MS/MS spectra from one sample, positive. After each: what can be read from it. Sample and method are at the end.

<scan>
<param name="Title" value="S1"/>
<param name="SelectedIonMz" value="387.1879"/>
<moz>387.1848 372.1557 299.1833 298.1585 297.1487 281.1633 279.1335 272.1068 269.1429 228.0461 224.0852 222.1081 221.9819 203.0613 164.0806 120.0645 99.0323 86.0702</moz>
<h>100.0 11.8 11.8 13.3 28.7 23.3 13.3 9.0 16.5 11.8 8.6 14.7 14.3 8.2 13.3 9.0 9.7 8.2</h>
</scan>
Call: Low-mass fragments fit 120.0645 C4H10NO3+, 86.0702 C3H8N3+. RT 1.4 min.

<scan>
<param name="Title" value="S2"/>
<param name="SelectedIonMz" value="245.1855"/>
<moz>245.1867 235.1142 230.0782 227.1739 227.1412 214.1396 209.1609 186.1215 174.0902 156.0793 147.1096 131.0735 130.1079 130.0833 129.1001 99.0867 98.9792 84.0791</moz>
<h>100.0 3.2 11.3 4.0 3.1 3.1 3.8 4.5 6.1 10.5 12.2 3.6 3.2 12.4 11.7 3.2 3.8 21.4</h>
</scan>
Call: Precursor loses H2O to 227.1739. RT 1.5 min.

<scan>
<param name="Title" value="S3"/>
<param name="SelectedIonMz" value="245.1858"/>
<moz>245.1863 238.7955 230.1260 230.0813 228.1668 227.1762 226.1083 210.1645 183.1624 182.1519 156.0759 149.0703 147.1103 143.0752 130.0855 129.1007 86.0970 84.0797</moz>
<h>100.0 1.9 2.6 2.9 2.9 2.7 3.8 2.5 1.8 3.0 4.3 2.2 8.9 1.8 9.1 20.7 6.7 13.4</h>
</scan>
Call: Low-mass fragments fit 130.0855 C6H12NO2+, 84.0797 C5H10N+. RT 1.5 min.

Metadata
Organism: Homo sapiens
Mass spectrometer: maXis
Study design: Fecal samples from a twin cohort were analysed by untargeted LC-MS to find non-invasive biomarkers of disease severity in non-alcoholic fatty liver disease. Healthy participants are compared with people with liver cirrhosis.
Run details: clinical group: healthy; material: feces; method: reverse phase C18, ESI positive, maXis II; extract: methanol-water (1:1)
Project: twin study
Repository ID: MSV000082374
